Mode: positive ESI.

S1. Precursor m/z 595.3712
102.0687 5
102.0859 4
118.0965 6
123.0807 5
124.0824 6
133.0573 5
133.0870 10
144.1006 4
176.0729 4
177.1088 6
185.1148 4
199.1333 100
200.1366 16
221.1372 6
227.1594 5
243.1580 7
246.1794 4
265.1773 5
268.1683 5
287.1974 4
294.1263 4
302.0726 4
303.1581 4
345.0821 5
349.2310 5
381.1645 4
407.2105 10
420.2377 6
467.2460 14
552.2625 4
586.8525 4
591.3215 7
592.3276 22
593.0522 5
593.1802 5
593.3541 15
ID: By mass alone: 123.0807 C8H11O+, 118.0965 C4H12N3O+. Retention 254 s.

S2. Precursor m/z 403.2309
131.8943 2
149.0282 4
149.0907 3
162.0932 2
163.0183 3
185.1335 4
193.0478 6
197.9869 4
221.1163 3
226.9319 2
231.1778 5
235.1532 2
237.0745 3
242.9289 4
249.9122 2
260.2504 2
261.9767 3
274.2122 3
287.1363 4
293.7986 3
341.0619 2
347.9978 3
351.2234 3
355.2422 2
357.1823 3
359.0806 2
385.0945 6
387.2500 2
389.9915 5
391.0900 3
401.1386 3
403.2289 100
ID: Best ion formula, uncertain: C24H35O3S+. This scan alone may not settle the call. Retention 254 s.

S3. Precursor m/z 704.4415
87.0443 16 C4H7O2+
89.0624 18
122.0706 8
133.0827 16
179.1083 5
185.1175 8 C10H17O3+
210.1451 5
211.1351 7
226.9867 7
229.1072 6 C11H17O5+
229.1441 100 C12H21O4+
230.1526 10 C15H20NO+
271.0040 5
273.1662 16
291.9624 7
296.9674 5
317.1920 6
343.2129 6
376.2365 8
403.1577 7
405.2354 7
421.2188 7
456.1430 5
463.2010 5 C17H35O14+
559.7967 11
587.0458 6
646.2251 6
647.3480 6
655.7311 7
670.5944 8
684.0511 7
685.9819 6
687.4207 12
688.4390 8
701.8602 6
704.4395 85 precursor
ID: Ion C32H66NO15+, likely [M+NH4]+ of C32H62O15; structure open. This scan alone may not settle the call. Retention 255 s.
Possible structures for C32H62O15 [M+NH4]+ (probability): O=C(O)CCCCCCCCC(=O)OCCOCCOCCOCCOCCOCCOCCOCCOCCOCCOCCO (in silico): 9%; O=C(CCCCCCCCC(=O)OCCOCCOCCOCCOCCOCCO)OCCOCCOCCOCCOCCO (in silico): 3%; other: 88%

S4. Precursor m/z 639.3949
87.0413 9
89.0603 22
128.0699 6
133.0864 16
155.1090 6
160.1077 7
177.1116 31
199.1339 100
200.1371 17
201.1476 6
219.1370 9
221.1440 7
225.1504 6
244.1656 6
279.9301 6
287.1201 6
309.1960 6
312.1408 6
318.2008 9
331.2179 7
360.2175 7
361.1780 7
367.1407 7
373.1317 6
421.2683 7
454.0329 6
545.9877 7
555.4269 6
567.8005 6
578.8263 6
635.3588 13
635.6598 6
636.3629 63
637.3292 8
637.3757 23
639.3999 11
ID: By mass alone: 89.0603 C4H9O2+. Retention 255 s.

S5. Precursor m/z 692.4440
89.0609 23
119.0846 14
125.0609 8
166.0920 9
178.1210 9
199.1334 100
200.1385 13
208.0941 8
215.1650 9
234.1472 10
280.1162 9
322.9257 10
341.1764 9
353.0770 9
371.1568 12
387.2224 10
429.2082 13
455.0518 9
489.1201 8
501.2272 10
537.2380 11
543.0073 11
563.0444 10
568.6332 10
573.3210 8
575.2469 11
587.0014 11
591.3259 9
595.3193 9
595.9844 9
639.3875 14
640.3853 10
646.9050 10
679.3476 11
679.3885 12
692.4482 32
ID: Best ion formula, uncertain: C31H66NO15+. This ion alone may not settle the call. Retention 255 s.

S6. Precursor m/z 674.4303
89.0599 23 C4H9O2+
103.0388 6 C4H7O3+
109.0992 2
117.0913 8 C6H13O2+
121.1068 5
129.0675 3
133.0867 16
171.0997 2
177.1105 3
188.0143 2
188.0930 5
196.2433 3
197.1193 3
197.1523 4
199.0965 4
199.1344 100 C14H17N+•
200.1367 16
209.1291 3
210.1170 9
215.1296 3
229.1458 7
230.1438 6
234.1523 3
243.1539 6
250.9174 2
255.1306 2
283.1242 3
329.2224 3
329.2417 5
375.2393 3
639.3043 4
639.4041 4
640.4156 4
641.4298 3
660.8564 3
674.4368 49 precursor
ID: Best ion formula, uncertain: C31H64NO14+. This scan alone may not settle the call. Retention 256 s.

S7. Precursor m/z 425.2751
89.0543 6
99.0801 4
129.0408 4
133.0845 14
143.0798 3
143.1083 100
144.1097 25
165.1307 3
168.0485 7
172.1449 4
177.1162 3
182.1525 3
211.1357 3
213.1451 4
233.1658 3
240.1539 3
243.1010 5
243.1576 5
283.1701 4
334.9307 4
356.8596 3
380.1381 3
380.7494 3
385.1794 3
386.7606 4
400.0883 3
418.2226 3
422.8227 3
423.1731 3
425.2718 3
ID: Best ion formula, uncertain: C20H41O9+. This scan alone may not settle the call. Much of the strong signal is not assigned to this ion. Retention 256 s.

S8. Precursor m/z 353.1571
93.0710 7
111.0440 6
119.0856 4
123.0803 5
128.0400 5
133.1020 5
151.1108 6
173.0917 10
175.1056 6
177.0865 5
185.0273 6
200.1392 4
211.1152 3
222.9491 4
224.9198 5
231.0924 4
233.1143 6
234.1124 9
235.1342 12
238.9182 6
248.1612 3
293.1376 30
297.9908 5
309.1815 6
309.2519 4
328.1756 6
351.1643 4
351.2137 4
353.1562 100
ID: Best ion formula, uncertain: C16H26NaO7+. Retention 257 s.

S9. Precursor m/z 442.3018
75.9893 2
79.0562 2
89.0606 4
119.0853 1
133.0872 14
135.1163 2
143.1069 100 C8H15O2+ (*CCOC(=O)CCCCC)
144.1111 13
147.0740 2
161.1204 2
169.0369 2
175.0997 2
193.0480 2
223.1322 2
231.0307 1
237.1051 2
239.0930 2
241.1683 2
242.1491 2
261.1484 1
261.2465 2
297.2057 1
321.1313 2
321.2780 2
337.2217 1
371.6717 2
377.1557 1
381.1453 2
400.4270 2
416.8262 1
425.2740 37 C20H41O9+
425.9601 2
426.2792 11
440.2760 3
440.7599 2
442.3001 25 precursor
ID: Likely CCCCCC(=O)OCCOCCOCCOCCOCCOCCOCCO (C20H40O9, [M+NH4]+). Class: Fatty Acyls. Retention 258 s.
Possible structures for C20H40O9 [M+NH4]+ (probability): CCCCCC(=O)OCCOCCOCCOCCOCCOCCOCCO: 73%; other: 27%

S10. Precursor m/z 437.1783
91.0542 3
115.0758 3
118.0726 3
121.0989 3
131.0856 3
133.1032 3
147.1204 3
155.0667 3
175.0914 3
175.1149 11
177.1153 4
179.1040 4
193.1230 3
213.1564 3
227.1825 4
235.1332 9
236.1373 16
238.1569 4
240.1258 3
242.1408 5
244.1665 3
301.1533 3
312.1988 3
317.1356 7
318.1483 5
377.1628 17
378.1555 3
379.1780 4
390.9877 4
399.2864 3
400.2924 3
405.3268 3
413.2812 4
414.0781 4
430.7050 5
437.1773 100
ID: Best ion formula, uncertain: C20H30NaO9+. Retention 259 s.

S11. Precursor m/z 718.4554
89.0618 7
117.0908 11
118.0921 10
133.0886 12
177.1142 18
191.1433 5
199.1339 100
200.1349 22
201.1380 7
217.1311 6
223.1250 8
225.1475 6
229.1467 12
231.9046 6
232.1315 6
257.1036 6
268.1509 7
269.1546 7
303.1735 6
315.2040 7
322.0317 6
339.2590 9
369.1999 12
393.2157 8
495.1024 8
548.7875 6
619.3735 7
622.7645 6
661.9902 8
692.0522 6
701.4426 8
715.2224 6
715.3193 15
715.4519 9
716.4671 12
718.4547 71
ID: Best ion formula, uncertain: C33H68NO15+. This scan alone may not settle the call. Retention 259 s.

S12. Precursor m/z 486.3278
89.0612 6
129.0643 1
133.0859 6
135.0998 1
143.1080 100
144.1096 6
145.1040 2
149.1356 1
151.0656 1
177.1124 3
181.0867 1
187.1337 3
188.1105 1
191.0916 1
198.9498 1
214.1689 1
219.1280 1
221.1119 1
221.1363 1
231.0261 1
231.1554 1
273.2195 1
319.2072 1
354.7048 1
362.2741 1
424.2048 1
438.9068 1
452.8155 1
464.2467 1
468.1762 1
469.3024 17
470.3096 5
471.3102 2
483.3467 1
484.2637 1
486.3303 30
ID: Best ion formula, uncertain: C22H48NO10+. This ion alone may not settle the call. Retention 260 s.

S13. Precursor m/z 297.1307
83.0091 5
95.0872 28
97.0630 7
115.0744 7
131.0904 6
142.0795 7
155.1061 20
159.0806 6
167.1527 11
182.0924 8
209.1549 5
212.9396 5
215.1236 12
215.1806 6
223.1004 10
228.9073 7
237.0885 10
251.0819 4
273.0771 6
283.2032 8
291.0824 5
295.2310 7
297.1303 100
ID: The ion is C13H22NaO6+. This scan alone may not settle the call. Retention 260 s.

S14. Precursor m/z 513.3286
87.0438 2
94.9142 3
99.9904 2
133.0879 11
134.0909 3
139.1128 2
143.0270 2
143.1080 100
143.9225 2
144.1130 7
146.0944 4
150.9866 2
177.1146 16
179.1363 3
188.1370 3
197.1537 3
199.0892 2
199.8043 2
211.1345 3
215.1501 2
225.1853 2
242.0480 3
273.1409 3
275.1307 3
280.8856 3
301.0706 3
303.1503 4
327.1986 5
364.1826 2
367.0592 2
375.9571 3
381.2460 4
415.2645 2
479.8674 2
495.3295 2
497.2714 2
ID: The ion is C24H49O11+. This scan alone may not settle the call. Retention 262 s.

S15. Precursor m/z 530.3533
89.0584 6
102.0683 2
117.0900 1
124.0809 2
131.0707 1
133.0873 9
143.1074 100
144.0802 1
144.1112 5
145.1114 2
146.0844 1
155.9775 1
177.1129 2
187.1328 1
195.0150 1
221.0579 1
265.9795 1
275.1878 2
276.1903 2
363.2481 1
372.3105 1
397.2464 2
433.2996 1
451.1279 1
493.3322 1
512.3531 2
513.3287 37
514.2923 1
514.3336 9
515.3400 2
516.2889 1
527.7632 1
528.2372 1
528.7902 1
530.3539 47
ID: The ion is C24H52NO11+. This scan alone may not settle the call. Retention 263 s.

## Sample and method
Species: Homo sapiens
MS platform: maXis impact HD
Preparation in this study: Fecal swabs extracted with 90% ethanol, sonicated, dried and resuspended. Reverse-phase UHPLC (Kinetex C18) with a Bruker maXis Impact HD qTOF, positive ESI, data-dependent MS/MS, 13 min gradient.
Material: stool (fecal swab)
Extract: 90% ethanol-water
Method: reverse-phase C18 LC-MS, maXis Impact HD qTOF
Dataset: American Gut Phase 1 - Metabolomics
Tags: human, stool, fecal, metabolome
MassIVE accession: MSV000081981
